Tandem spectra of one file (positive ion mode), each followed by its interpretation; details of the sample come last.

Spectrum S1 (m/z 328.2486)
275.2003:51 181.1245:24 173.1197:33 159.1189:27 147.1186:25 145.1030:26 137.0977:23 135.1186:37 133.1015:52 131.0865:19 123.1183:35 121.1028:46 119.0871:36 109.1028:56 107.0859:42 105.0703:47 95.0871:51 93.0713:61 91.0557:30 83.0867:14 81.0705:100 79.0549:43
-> The ion is C18H34NO4+. A better scan would help confirm this. tR 4.8 min.

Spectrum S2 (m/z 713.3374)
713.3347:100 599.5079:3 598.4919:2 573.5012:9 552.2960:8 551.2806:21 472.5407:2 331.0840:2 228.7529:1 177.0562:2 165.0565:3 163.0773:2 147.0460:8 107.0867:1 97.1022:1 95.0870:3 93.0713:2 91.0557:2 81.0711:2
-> The ion is C33H54NaO15+. This ion alone may not settle the call. tR 3.8 min.

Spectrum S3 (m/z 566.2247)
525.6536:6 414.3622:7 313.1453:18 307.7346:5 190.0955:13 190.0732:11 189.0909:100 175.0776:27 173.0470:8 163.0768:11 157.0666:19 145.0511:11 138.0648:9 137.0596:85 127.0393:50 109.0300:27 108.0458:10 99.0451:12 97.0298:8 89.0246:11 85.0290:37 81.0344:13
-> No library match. No formula scored well. Low-mass fragments fit 145.0511 C7H5N4+, 127.0393 C6H7O3+, 85.0290 C4H5O2+, 81.0344 C5H5O+. tR 3.6 min.

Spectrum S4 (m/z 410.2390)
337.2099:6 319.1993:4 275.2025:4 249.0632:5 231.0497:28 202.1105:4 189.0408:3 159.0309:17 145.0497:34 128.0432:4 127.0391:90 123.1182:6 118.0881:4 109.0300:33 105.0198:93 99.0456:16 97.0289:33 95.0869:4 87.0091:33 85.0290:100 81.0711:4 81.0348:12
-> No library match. No formula scored well. Low-mass fragments fit 127.0391 C6H7O3+, 97.0289 C5H5O2+, 85.0290 C4H5O2+. tR 4.0 min.

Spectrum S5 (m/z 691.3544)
350.2410:25 349.2373:100[C21H33O4+] 293.2150:9 276.2091:12[C18H28O2+•] 275.2008:61[C18H27O2+] 257.1940:10 147.1183:3 133.1027:4
-> Best ion formula, uncertain: C33H55O15+. This ion alone may not settle the call. Estimated probability 0.56. tR 3.8 min.

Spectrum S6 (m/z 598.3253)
337.2735:62[C21H37O3+] 264.2410:21 263.2368:100[C18H31O+] 245.2264:71[C18H29+] 175.1507:19 163.1481:17[C12H19+] 161.1327:25[C12H17+] 149.1345:18 147.1187:19 135.1185:19 133.1013:27[C10H13+] 123.1169:28[C9H15+] 121.1014:40[C9H13+] 119.0858:21[C9H11+] 109.1027:50 107.0859:27[C8H11+] 97.1017:17[C7H13+] 95.0860:91[C7H11+] 93.0705:29[C7H9+] 83.0861:20[C6H11+] 81.0705:86[C6H9+] 79.0548:17[C6H7+]
-> Tentatively the lipid SQMG 18:2 (C27H48O11S, [M+NH4]+). Estimated probability 0.57. tR 5.1 min.

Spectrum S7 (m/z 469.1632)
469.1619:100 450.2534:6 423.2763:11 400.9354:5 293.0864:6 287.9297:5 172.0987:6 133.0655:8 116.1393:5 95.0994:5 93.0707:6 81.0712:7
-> Best ion formula, uncertain: C24H30KO7+. This ion alone may not settle the call. tR 4.6 min.

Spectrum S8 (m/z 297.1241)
281.1002:9 280.0968:48[C17H14NO3+ (loss of NH3)] 270.1123:16[C16H16NO3+ (loss of HCN)] 253.1093:20 252.1019:100[C16H14NO2+ (loss of CH3NO)] 232.9311:5 224.1107:7 123.1180:4
-> Ion C17H17N2O3+, likely [M+H]+ of C17H16N2O3; structure open. Estimated probability 0.86. tR 3.5 min.

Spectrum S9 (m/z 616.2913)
470.2488:12[C26H36N3O3S+ (loss of C2H10O7)] 469.2360:34[C26H33N2O6+ (loss of C2H13NO4S)] 453.2346:8 452.2291:36 451.2259:100 451.1693:4 405.2253:7 382.1617:8[C17H24N3O7+] 366.2153:8 348.1985:14 322.1893:7 298.1519:12[C18H22N2S+•] 292.2037:11[C16H26N3O2+] 291.1953:36 280.1408:11[C11H22NO7+] 273.1898:10[C15H29O2S+] 268.0920:8[C15H14N3S+] 231.0476:11 149.0980:9 145.1024:5[C11H13+] 145.0630:9 81.0713:11
-> Best ion formula, uncertain: C28H46N3O10S+. This ion alone may not settle the call. Estimated probability 0.62. tR 3.4 min.

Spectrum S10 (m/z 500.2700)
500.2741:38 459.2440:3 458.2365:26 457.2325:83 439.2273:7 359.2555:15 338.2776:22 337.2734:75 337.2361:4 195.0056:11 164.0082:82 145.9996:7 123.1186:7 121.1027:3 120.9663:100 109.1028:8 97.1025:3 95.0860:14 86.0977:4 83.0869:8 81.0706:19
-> Best ion formula, uncertain: C21H42NO12+. This spectrum alone may not be enough to confirm it. Some main peaks are unassigned, so the spectrum may be mixed. tR 5.0 min.

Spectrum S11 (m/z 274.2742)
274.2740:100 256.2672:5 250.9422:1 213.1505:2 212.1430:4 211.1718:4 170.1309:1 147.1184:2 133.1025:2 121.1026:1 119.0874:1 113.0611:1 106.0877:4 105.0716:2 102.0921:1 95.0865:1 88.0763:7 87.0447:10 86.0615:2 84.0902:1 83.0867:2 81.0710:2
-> The ion is C16H36NO2+. tR 4.5 min.

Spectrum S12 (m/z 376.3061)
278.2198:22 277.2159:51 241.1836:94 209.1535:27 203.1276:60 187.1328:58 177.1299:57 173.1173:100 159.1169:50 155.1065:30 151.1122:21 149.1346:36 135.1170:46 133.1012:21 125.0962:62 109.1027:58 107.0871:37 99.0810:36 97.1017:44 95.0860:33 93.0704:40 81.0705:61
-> Ion C20H42NO5+, likely [M+NH4]+ of C20H38O5; structure open. tR 5.0 min.

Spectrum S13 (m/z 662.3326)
662.3373:8[C30H52N3O11S+ (precursor)] 587.3093:15 516.2819:41 515.2793:100[C25H43N2O7S+ (loss of C5H9NO4)] 484.2629:13[C27H38N3O3S+ (loss of C3H14O8)] 483.2533:43[C24H39N2O6S+ (loss of C6H13NO5)] 408.2294:7 380.2258:36[C21H34NO3S+] 348.2050:20[C19H28N2O4+•] 337.1898:20[C18H27NO5+•] 308.0974:15[C11H18NO9+] 285.1306:15 282.1567:9[C11H24NO7+] 233.0629:24 231.0465:16[C4H11N2O9+] 179.0511:34[C8H9N3S+•] 162.0242:35[C8H6N2S+•] 137.0961:39[C9H13O+] 119.0865:7[C9H11+] 109.1026:13 95.0868:7[C7H11+] 76.0228:16
-> Best ion formula, uncertain: C30H52N3O11S+. Estimated probability 0.77. tR 4.2 min.

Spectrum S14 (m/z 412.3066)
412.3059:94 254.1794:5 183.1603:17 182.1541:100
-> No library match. No formula scored well. tR 4.1 min.

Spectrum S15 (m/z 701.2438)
191.0726:3 169.0496:13[C8H9O4+] 161.0623:7 152.0716:4 152.0424:12 151.0391:100[C8H7O3+]
-> Best ion formula, uncertain: C35H41O15+. Estimated probability 0.80. tR 3.5 min.

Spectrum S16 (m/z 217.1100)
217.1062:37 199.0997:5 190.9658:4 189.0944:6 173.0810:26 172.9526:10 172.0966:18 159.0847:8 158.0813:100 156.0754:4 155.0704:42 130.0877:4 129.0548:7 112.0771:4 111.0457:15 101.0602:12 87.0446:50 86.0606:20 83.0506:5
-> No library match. No formula scored well. Low-mass fragments fit 86.0606 C4H8NO+. tR 3.1 min.

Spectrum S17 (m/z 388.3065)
307.2318:7 294.2176:10 293.2117:40[C18H29O3+ (loss of C3H13NO2)] 276.2081:8 275.2055:24 177.1290:6 173.0836:23 155.0703:100[C8H11O3+] 135.1188:6 133.1021:9[C10H13+] 129.0553:7[C6H9O3+] 125.0976:9 123.1184:23 121.1027:8 111.0450:8[C6H7O2+] 109.1023:6[C8H13+] 107.0866:17[C8H11+] 97.1021:6[C7H13+] 95.0869:18 83.0866:6[C6H11+] 83.0504:8 81.0712:25
-> Best ion formula, uncertain: C21H42NO5+. Estimated probability 0.59. tR 4.7 min.

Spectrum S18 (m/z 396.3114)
396.3108:94[C23H42NO4+ (precursor)] 293.2161:4 165.1276:16[C11H17O+] 151.1131:4 105.1118:5 104.1074:100[C5H14NO+] 102.0928:9 81.0708:3
-> Best ion formula, uncertain: C23H42NO4+. Estimated probability 0.75. tR 4.6 min.

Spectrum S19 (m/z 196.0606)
196.0606:8[C9H10NO4+ (precursor)] 179.0534:12 178.0499:100[C9H8NO3+ (loss of H2O)] 178.0283:3 161.1348:3 151.0587:8 150.0550:73[C8H8NO2+ (loss of CH2O2)] 140.0707:29[C7H10NO2+ (loss of C2O2)] 139.0648:4 135.0331:3 131.9760:4 130.0866:6 123.0457:4 122.0617:6 113.9653:5 95.0870:4 95.0508:3 81.0713:3
-> [M+H]+ of C9H9NO4; best candidate, uncertain: 2-Hydroxy-7-methoxy-2H-1,4-benzoxazin-3(4H)-one, COc1ccc2c(c1)OC(O)C(=O)N2. A better scan would help confirm this. Estimated probability 0.51. tR 3.9 min.
Candidates for C9H9NO4 [M+H]+, with the chance of each: 2-Hydroxy-7-methoxy-2H-1,4-benzoxazin-3(4H)-one, COc1ccc2c(c1)OC(O)C(=O)N2, p=0.51; something else, p=0.49

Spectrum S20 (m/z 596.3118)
353.2683:7[C21H37O4+] 338.2770:13 337.2736:100[C21H37O3+] 335.2583:6[C21H35O3+] 262.2251:6 261.2213:27[C18H29O+] 243.2110:10[C18H27+] 163.1503:6 149.1328:7[C11H17+] 147.1191:6 135.1169:11[C10H15+] 133.1011:6[C10H13+] 123.1170:9[C9H15+] 121.1013:14[C9H13+] 119.0857:7[C9H11+] 109.1016:13[C8H13+] 107.0859:9[C8H11+] 95.0860:25[C7H11+] 93.0713:10 83.0861:8[C6H11+] 81.0704:27[C6H9+] 79.0548:8[C6H7+]
-> Tentatively the lipid SQMG 18:3 (C27H46O11S, [M+NH4]+). Estimated probability 0.54. tR 4.9 min.

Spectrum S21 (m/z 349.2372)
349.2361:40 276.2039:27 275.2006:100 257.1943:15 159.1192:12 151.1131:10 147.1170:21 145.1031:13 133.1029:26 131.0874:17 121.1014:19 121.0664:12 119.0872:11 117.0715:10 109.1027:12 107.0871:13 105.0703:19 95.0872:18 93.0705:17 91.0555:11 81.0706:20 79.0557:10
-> The ion is C21H33O4+. A better scan would help confirm this. tR 4.7 min.

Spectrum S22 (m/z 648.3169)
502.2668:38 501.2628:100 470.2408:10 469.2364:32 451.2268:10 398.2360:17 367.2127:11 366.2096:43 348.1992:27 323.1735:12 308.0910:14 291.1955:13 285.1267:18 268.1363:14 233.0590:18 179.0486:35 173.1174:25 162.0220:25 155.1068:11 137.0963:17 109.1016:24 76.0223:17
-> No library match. No formula scored well. Low-mass fragments fit 155.1068 C9H15O2+, 137.0963 C9H13O+, 109.1016 C8H13+. tR 3.7 min.

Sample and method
Sample origin: Zea mays
Instrument: Q-Exactive
Sample: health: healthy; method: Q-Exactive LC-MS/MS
Data set: 3D-Maize I
Accession: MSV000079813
